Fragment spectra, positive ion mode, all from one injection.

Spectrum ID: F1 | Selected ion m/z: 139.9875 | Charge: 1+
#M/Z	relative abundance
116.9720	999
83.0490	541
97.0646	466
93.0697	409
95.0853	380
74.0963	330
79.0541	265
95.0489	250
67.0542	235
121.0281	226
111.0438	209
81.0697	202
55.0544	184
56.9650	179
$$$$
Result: Likely inorganic or metal-containing ion. This scan alone may not settle the call. Retention time: 17 s.

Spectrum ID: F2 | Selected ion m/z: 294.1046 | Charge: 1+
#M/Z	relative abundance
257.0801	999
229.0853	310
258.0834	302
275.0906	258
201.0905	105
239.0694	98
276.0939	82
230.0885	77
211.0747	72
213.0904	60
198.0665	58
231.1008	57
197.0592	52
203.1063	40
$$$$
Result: Ion formula probably C15H17O6+. What was isolated is the M+1 isotope of that ion. Retention time: 20 s.

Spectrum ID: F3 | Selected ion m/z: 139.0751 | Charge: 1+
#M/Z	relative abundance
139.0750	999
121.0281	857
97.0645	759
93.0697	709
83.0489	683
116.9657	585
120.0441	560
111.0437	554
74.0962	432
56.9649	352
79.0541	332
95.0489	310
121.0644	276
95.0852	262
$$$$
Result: Ion formula C8H11O2+; adduct and structure open. Retention time: 23 s.
Annotated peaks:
- 79.0541: C6H7+
- 83.0489: C5H7O+
- 93.0697: C7H9+
- 95.0489: C6H7O+
- 95.0852: C7H11+
- 97.0645: C6H9O+
- 111.0437: C6H7O2+
- 121.0644: C8H9O+
- 139.0750: C8H11O2+ (precursor)

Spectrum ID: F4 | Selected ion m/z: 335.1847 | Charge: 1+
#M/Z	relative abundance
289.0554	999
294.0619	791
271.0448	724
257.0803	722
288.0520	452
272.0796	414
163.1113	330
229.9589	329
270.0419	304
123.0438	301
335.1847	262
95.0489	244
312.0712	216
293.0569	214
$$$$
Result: Small ions: 163.1113 C11H15O+, 123.0438 C7H7O2+, 95.0489 C6H7O+. No confident formula. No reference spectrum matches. Retention time: 40 s.

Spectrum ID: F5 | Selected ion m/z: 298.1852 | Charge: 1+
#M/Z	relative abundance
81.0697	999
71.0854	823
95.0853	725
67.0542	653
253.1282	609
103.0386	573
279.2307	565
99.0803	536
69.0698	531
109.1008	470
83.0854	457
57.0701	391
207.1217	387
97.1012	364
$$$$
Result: Ion formula probably C12H28NO7+. Retention time: 54 s.
Annotated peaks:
- 57.0701: C4H9+
- 67.0542: C5H7+
- 69.0698: C5H9+
- 71.0854: C5H11+
- 81.0697: C6H9+
- 83.0854: C6H11+
- 95.0853: C7H11+
- 97.1012: C7H13+
- 99.0803: C6H11O+
- 103.0386: C4H7O3+
- 109.1008: C8H13+
- 207.1217: C9H19O5+
- 253.1282: C10H21O7+

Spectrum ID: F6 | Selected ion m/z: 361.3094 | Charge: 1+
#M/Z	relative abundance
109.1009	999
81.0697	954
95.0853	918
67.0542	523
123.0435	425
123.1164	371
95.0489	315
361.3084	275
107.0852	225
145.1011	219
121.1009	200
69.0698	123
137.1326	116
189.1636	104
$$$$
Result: Tentatively the lipid FA 24:4 (C24H40O2, [M+H]+). Retention time: 66 s.
Annotated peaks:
- 67.0542: C5H7+
- 69.0698: C5H9+
- 81.0697: C6H9+
- 95.0489: C6H7O+
- 95.0853: C7H11+
- 107.0852: C8H11+
- 109.1009: C8H13+
- 121.1009: C9H13+
- 123.0435: C7H7O2+
- 123.1164: C9H15+
- 137.1326: C10H17+
- 145.1011: C11H13+
- 189.1636: C14H21+
- 361.3084: C24H41O2+ (precursor)

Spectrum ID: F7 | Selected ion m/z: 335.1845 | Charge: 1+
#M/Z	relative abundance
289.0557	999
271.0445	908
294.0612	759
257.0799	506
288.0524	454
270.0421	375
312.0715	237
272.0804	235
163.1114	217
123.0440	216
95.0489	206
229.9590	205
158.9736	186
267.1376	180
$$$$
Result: Small ions: 163.1114 C11H15O+, 123.0440 C7H7O2+, 95.0489 C6H7O+. No confident formula. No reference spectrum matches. Retention time: 67 s.

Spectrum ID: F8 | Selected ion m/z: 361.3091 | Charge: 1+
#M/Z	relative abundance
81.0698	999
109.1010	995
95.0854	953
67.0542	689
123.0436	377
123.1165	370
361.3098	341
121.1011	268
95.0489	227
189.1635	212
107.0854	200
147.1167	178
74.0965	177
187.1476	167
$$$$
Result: Tentatively the lipid FA 24:4 (C24H40O2, [M+H]+). Retention time: 92 s.
Annotated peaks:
- 67.0542: C5H7+
- 81.0698: C6H9+
- 95.0489: C6H7O+
- 95.0854: C7H11+
- 107.0854: C8H11+
- 109.1010: C8H13+
- 121.1011: C9H13+
- 123.0436: C7H7O2+
- 123.1165: C9H15+
- 147.1167: C11H15+
- 187.1476: C14H19+
- 189.1635: C14H21+
- 361.3098: C24H41O2+ (precursor)

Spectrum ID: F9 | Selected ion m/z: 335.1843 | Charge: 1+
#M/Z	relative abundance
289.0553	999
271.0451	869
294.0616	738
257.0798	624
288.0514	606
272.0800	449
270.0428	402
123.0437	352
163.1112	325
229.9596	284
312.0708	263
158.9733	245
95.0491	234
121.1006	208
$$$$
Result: Ion formula probably C19H27O5+. The call may need more than this one scan. Much of the strong signal is not assigned to this ion. Retention time: 102 s.

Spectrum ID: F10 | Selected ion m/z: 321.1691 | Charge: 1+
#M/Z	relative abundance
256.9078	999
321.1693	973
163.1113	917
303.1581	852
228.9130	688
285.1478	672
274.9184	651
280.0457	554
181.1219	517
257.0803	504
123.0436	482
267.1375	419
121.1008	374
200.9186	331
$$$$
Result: Likely formula C18H24O5 ([M+H]+, ion C18H25O5+). Retention time: 103 s.
Annotated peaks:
- 121.1008: C9H13+
- 123.0436: C7H7O2+
- 163.1113: C11H15O+
- 181.1219: C11H17O2+
- 267.1375: C18H19O2+
- 285.1478: C18H21O3+
- 303.1581: C18H23O4+
- 321.1693: C18H25O5+ (precursor)

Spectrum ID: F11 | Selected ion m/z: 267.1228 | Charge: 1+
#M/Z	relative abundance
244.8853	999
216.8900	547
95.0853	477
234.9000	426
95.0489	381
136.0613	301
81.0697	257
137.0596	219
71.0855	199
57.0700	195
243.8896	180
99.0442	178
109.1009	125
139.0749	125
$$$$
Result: Ion formula probably C14H19O5+. The call may need more than this one scan. Retention time: 103 s.
Annotated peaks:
- 57.0700: C4H9+
- 71.0855: C5H11+
- 81.0697: C6H9+
- 95.0489: C6H7O+
- 95.0853: C7H11+
- 99.0442: C5H7O2+
- 109.1009: C8H13+
- 137.0596: C8H9O2+
- 139.0749: C8H11O2+

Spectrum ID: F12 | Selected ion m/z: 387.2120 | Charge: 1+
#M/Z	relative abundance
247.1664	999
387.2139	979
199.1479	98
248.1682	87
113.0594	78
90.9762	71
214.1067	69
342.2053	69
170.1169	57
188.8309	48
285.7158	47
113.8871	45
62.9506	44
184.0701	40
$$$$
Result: Ion formula probably C21H32NaO5+. Retention time: 134 s.
Annotated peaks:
- 113.0594: C6H9O2+
- 199.1479: C15H19+
- 247.1664: C14H24NaO2+
- 387.2139: C21H32NaO5+ (precursor)

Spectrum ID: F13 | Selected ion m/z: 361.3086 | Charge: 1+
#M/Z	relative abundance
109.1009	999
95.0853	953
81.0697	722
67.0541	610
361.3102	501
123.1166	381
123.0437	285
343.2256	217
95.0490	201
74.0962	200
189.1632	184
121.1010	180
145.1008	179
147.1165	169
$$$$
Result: Tentatively the lipid FA 24:4 (C24H40O2, [M+H]+). Retention time: 146 s.
Annotated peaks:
- 67.0541: C5H7+
- 81.0697: C6H9+
- 95.0490: C6H7O+
- 95.0853: C7H11+
- 109.1009: C8H13+
- 121.1010: C9H13+
- 123.0437: C7H7O2+
- 123.1166: C9H15+
- 145.1008: C11H13+
- 147.1165: C11H15+
- 189.1632: C14H21+
- 361.3102: C24H41O2+ (precursor)

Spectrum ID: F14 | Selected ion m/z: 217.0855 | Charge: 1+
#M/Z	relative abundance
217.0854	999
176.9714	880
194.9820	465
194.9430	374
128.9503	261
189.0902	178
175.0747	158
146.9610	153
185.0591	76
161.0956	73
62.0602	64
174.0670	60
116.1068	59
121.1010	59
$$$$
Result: Ion formula C13H13O3+; adduct and structure open. Another ion of the same compound would help confirm this. Much of the strong signal is not assigned to this ion. Retention time: 156 s.

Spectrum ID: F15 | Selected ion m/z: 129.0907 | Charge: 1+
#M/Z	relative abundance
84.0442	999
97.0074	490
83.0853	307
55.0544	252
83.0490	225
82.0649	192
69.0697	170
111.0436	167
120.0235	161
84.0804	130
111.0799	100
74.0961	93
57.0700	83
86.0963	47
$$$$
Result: Precursor loses H2O to 111.0799, CH2O2 to 83.0853, C2H6O to 83.0490, C2H4O2 to 69.0697. Small ions: 111.0799 C7H11O+, 84.0804 C5H10N+, 84.0442 C4H6NO+, 83.0853 C6H11+, 83.0490 C5H7O+, 82.0649 C5H8N+, 69.0697 C5H9+, 57.0700 C4H9+, 55.0544 C4H7+. Commonly read as 84.0442 (glutamate or glutamine fragment), though other structures fit. No confident formula. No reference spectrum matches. Retention time: 160 s.

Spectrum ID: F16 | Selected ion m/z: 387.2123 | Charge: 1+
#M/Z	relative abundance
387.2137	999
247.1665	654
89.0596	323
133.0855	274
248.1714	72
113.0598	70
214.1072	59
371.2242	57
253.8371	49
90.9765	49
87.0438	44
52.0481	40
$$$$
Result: Small ions: 133.0855 C6H13O3+, 113.0598 C6H9O2+, 89.0596 C4H9O2+, 87.0438 C4H7O2+. Commonly read as 133.0855 (polyethylene glycol unit), 89.0596 (polyethylene glycol unit), though other structures fit. No confident formula. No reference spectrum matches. Retention time: 161 s.

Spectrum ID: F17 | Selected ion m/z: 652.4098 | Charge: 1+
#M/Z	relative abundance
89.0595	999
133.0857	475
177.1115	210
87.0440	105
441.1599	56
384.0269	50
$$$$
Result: Likely HO-PEG14-OH, OCCOCCOCCOCCOCCOCCOCCOCCOCCOCCOCCOCCOCCOCCO (C28H58O15, [M+NH4]+). Likely class: Organooxygen compounds. Retention time: 204 s.
Annotated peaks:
- 87.0440: C4H7O2+
- 89.0595: C4H9O2+
- 133.0857: C6H13O3+
- 177.1115: C8H17O4+
Possible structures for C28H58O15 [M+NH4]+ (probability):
- 0.85 HO-PEG14-OH, OCCOCCOCCOCCOCCOCCOCCOCCOCCOCCOCCOCCOCCOCCO
- 0.15 something else

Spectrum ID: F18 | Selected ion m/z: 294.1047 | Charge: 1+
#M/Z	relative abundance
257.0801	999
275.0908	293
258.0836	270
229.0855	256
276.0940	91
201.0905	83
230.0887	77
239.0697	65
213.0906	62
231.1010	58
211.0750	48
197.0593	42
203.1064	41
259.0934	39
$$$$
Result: Likely formula C15H16O6 ([M+H]+, ion C15H17O6+). What was isolated is the M+1 isotope of that ion. Retention time: 209 s.

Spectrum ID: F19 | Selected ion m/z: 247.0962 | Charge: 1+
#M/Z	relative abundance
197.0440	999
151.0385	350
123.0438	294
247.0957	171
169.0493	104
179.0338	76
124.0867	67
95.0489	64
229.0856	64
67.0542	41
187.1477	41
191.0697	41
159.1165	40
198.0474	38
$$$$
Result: Likely formula C14H14O4 ([M+H]+, ion C14H15O4+). Retention time: 236 s.

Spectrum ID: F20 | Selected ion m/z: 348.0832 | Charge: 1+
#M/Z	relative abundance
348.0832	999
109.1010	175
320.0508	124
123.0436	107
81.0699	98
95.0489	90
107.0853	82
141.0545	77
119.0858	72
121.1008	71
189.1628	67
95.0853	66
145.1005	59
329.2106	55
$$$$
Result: Ion formula probably C18H15NNaO5+. Another ion of the same compound would help confirm this. Retention time: 275 s.

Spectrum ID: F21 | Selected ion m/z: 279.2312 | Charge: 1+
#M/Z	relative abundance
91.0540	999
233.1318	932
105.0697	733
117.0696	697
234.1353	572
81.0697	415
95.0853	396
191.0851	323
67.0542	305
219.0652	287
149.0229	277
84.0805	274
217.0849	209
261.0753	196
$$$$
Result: Small ions: 105.0697 C8H9+, 95.0853 C7H11+, 91.0540 C7H7+, 81.0697 C6H9+, 67.0542 C5H7+. Commonly read as 91.0540 (benzyl or tropylium), though other structures fit. No confident formula. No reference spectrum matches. Retention time: 276 s.

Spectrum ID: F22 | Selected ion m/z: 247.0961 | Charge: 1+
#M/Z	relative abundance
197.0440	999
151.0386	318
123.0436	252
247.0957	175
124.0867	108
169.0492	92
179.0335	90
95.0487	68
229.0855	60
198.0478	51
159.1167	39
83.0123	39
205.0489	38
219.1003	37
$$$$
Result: Likely formula C14H14O4 ([M+H]+, ion C14H15O4+). Much of the strong signal is not assigned to this ion. Retention time: 287 s.

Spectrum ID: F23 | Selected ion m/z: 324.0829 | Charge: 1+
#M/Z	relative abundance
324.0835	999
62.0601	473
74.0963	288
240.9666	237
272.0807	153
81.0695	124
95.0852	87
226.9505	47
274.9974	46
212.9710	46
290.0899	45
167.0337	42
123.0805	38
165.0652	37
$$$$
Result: Small ions: 123.0805 C8H11O+, 95.0852 C7H11+, 81.0695 C6H9+, 74.0963 C4H12N+, 62.0601 C2H8NO+. No confident formula. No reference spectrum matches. Retention time: 291 s.

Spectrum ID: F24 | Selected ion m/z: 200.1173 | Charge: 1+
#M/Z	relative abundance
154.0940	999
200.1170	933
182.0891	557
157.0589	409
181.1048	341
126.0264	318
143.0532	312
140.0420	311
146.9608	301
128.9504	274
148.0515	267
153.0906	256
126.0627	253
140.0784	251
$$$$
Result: No confident formula. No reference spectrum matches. Retention time: 295 s.

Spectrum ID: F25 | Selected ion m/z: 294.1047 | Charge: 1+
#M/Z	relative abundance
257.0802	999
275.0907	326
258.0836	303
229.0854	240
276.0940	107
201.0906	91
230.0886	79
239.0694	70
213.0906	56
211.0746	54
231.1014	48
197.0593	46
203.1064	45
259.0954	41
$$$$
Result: Tentatively Altenuene, COc1cc(O)c2c(c1)C1=CC(O)C(O)CC1(C)OC2=O or a related isomer (C15H16O6, [M+H]+). What was isolated is the M+1 isotope of that ion. Retention time: 306 s.

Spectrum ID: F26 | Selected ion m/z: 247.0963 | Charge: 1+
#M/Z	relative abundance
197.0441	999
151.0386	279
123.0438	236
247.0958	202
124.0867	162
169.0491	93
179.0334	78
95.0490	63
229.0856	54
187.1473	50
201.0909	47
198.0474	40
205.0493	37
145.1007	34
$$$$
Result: Likely formula C14H14O4 ([M+H]+, ion C14H15O4+). Much of the strong signal is not assigned to this ion. Retention time: 323 s.

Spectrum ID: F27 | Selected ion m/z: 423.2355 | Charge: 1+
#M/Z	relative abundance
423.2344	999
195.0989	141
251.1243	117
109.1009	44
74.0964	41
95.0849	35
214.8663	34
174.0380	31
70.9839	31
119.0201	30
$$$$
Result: Ion formula probably C21H36NaO7+. This scan alone may not settle the call. Retention time: 334 s.
Annotated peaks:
- 95.0849: C7H11+
- 109.1009: C8H13+
- 195.0989: C9H16NaO3+
- 251.1243: C12H20NaO4+
- 423.2344: C21H36NaO7+ (precursor)

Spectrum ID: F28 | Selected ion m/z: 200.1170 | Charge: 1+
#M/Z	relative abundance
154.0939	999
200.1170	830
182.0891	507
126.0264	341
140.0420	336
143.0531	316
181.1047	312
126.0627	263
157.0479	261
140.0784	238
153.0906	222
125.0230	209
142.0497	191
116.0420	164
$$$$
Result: Small ions: 142.0497 C6H8NO3+. No confident formula. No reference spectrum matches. Retention time: 362 s.

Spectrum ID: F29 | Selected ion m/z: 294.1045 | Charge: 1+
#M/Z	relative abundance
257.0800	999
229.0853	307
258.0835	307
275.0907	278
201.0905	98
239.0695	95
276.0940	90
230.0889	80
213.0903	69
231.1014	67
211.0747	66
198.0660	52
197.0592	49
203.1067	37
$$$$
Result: Tentatively Altenuene, COc1cc(O)c2c(c1)C1=CC(O)C(O)CC1(C)OC2=O (C15H16O6, [M+H]+). What was isolated is the M+1 isotope of that ion. Retention time: 376 s.

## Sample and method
Mass spectrometer: Q Exactive
Method: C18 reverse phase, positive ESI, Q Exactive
Run type: blank
Dataset: Chemical and Genetic Fungal Diversity
Accession: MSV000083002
